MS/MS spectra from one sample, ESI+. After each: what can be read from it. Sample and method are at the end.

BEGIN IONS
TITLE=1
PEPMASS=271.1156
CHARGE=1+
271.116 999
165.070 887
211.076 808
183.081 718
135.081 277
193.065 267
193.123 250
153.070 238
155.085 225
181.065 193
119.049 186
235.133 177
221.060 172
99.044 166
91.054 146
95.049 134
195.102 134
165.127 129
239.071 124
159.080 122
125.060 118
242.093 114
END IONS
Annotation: Best ion formula, uncertain: C11H20NaO6+. This ion alone may not settle the call. Some main peaks are unassigned, so the spectrum may be mixed. tR 2.6 min.

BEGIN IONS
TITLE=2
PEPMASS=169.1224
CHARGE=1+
141.055 999
123.117 588 C9H15+ (CH2O2 lost)
123.081 580 C8H11O+ (C2H6O lost)
151.076 476
95.086 476 C7H11+ (C3H6O2 lost)
141.091 451 C8H13O2+ (C2H4 lost)
109.065 436 C7H9O+ (C3H8O lost)
81.070 429 C6H9+ (C4H8O2 lost)
109.101 379 C8H13+ (C2H4O2 lost)
95.049 368 C6H7O+ (C4H10O lost)
109.029 294
111.044 248 C6H7O2+ (C4H10 lost)
169.124 235 C10H17O2+ (precursor)
111.081 229 C7H11O+ (C3H6O lost)
151.113 229
126.031 226
107.086 223 C8H11+ (C2H6O2 lost)
99.044 153 C5H7O2+ (C5H10 lost)
97.065 151 C6H9O+ (C4H8O lost)
93.070 127 C7H9+ (C3H8O2 lost)
125.060 125 C7H9O2+ (C3H8 lost)
151.101 119
END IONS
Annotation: C10H17O2+; most likely C10H16O2 as [M+H]+. No structure assigned. (p = 0.75). tR 2.6 min.

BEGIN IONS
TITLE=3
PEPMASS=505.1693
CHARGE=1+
505.168 999 C23H30NaO11+ (precursor)
203.053 942 C6H12NaO6+
137.060 188 C8H9O2+
325.105 152 C17H18NaO5+
174.116 44
329.289 44
384.703 43
86.889 37
101.892 33
END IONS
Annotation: Tentatively Hovetrichoside A, COc1cc(C(CO)C(OC2OC(CO)C(O)C(O)C2O)c2ccc(O)c(OC)c2)ccc1O or a related isomer (C23H30O11, [M+Na]+). Class: Stilbenes. (p = 0.60). tR 2.0 min.
Ranked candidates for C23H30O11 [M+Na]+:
  Hovetrichoside A, COc1cc(C(CO)C(OC2OC(CO)C(O)C(O)C2O)c2ccc(O)c(OC)c2)ccc1O 0.60
  something else 0.40

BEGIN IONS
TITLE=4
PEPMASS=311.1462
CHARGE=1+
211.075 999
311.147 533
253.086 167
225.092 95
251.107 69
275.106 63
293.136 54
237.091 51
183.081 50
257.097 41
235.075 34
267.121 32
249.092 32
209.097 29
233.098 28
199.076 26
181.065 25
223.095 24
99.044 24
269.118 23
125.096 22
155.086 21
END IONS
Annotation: Best ion formula, uncertain: C14H24NaO6+. This scan alone may not settle the call. Some main peaks are unassigned, so the spectrum may be mixed. tR 2.4 min.

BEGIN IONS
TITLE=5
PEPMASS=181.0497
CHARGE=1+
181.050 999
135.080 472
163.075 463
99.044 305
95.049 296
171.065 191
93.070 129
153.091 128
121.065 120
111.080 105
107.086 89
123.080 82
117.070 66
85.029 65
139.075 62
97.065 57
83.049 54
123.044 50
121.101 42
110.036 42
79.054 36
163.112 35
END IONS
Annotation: Composition C9H9O4+; not identified further. tR 2.0 min.

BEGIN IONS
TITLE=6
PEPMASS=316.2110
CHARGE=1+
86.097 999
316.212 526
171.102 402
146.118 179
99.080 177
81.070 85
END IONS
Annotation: Low-mass fragments fit 171.102 C9H15O3+, 146.118 C7H16NO2+, 99.080 C6H11O+, 86.097 C5H12N+, 81.070 C6H9+. Often a marker: 86.097 (leucine or isoleucine immonium); isomers are possible. Ranked ion formulas (unconfirmed): C16H30NO5+ 0.48. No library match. tR 2.7 min.

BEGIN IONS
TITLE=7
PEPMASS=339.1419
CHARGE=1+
339.142 999 C15H24NaO7+ (precursor)
321.131 112 C15H22NaO6+ (H2O lost)
239.090 69 C10H16NaO5+
281.099 32 C12H18NaO6+ (C3H6O lost)
309.135 23
123.042 20 C5H8NaO2+
308.784 20
END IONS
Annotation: Best ion formula, uncertain: C15H24NaO7+. (p = 0.57). tR 2.0 min.

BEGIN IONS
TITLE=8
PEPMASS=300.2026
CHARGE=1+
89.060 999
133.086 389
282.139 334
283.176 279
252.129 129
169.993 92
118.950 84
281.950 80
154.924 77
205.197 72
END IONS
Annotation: Precursor loses NH3 to 283.176. Low-mass fragments fit 89.060 C4H9O2+. Often a marker: 89.060 (polyethylene glycol unit); isomers are possible. No confident formula. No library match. tR 1.9 min.

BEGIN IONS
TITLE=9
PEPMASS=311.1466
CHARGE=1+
311.146 999 C14H24NaO6+ (precursor)
293.136 105 C14H22NaO5+ (H2O lost)
221.080 31
293.102 30
253.104 25 C11H18NaO5+ (C3H6O lost)
267.119 22
197.081 20 C10H13O4+
162.062 16
83.089 12
END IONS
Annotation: Best ion formula, uncertain: C14H24NaO6+. (p = 0.69). tR 1.9 min.

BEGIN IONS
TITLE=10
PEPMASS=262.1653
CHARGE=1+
103.039 999 C4H7O3+
200.165 190 C11H22NO2+ (CH2O3 lost)
203.128 112 C10H19O4+ (C2H5NO lost)
131.996 93
165.132 80
98.012 75
156.077 73
110.125 71
END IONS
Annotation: Composition C12H24NO5+; not identified further. This scan alone may not settle the call. (p = 0.97). tR 1.9 min.

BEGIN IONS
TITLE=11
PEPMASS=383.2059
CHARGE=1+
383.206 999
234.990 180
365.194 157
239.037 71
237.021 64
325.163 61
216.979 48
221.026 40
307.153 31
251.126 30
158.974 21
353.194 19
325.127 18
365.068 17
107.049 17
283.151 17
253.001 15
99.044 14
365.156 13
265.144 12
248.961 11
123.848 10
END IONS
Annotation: C18H32NaO7+; most likely C18H32O7 as [M+Na]+. No structure assigned. tR 2.5 min.

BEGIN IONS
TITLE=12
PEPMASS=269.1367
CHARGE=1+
269.136 999 C12H22NaO5+ (precursor)
211.094 294 C9H16NaO4+ (C3H6O lost)
251.126 155 C12H20NaO4+ (H2O lost)
195.102 78 C11H15O3+ (CH7NaO2 lost)
109.065 62 C7H9O+
167.070 44 C9H11O3+
223.094 43 C10H16NaO4+ (C2H6O lost)
233.118 41
99.044 37 C5H7O2+
93.070 36 C7H9+
123.080 35 C8H11O+
95.049 31 C6H7O+
127.075 31 C7H11O2+
121.065 30 C8H9O+
169.086 28 C9H13O3+
125.060 26 C7H9O2+
111.080 26 C7H11O+
149.097 26 C10H13O+
97.065 26 C6H9O+
191.107 25 C12H15O2+ (H7NaO3 lost)
145.101 25 C11H13+
205.122 24
END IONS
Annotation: Best ion formula, uncertain: C12H22NaO5+. (p = 0.63). tR 2.5 min.

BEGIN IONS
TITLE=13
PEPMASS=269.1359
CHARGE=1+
269.136 999 C12H22NaO5+ (precursor)
251.126 161 C12H20NaO4+ (H2O lost)
125.060 34 C7H9O2+
189.024 27
103.018 23
216.875 22
88.871 21
END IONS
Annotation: Best ion formula, uncertain: C12H22NaO5+. (p = 0.79). tR 1.7 min.

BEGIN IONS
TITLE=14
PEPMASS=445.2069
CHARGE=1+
265.144 999 C15H21O4+
83.049 350 C5H7O+
111.044 156 C6H7O2+
89.060 154 C4H9O2+
193.086 117 C11H13O3+
127.075 113 C7H11O2+
247.133 112 C15H19O3+
175.076 93 C11H11O2+
159.080 87 C11H11O+
87.044 85 C4H7O2+
147.081 85 C10H11O+
189.091 82 C12H13O2+
171.102 82 C9H15O3+
145.102 79 C11H13+
217.123 76 C14H17O2+
159.117 59 C12H15+
187.112 59 C13H15O+
199.111 59 C14H15O+
119.085 59 C9H11+
261.811 51
137.060 50 C8H9O2+
173.132 49 C13H17+
END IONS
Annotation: Tentatively dihydrophaseic acid 4-O-glucoside, CC(C=CC1(O)C2(C)COC1(C)CC(OC1OC(CO)C(O)C(O)C1O)C2)=CC(=O)O or a related isomer (C21H32O10, [M+H]+). Class: Prenol lipids. (p = 0.51). tR 2.5 min.
Ranked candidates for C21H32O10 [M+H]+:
  dihydrophaseic acid 4-O-glucoside, CC(C=CC1(O)C2(C)COC1(C)CC(OC1OC(CO)C(O)C(O)C1O)C2)=CC(=O)O 0.51
  something else 0.49

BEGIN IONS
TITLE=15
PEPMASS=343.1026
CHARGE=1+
181.050 999 C9H9O4+
81.034 110 C5H5O+
325.092 107 C15H17O8+ (H2O lost)
140.047 81
155.070 50 C8H11O3+
109.028 49 C6H5O2+
85.029 41 C4H5O2+
171.066 32
199.060 31
END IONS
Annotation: Tentatively COc1cc(C(=O)OCC2OC(O)C(O)C(O)C2O)cc(OC)c1O or a related isomer (C15H20O10, [M+H-H2O]+). Class: Tannins. (p = 0.59). tR 2.7 min.
Ranked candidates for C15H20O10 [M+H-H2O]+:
  COc1cc(C(=O)OCC2OC(O)C(O)C(O)C2O)cc(OC)c1O 0.59
  Benzoic acid + 1O, 2MeO, O-Hex, COc1cc(C(=O)OC2OC(CO)C(O)C(O)C2O)cc(OC)c1O 0.05
  something else 0.36

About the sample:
Study organism: Homo sapiens
Mass spectrometer: Q Exactive
Sample: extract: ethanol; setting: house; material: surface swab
Project: Homechem LCMS data
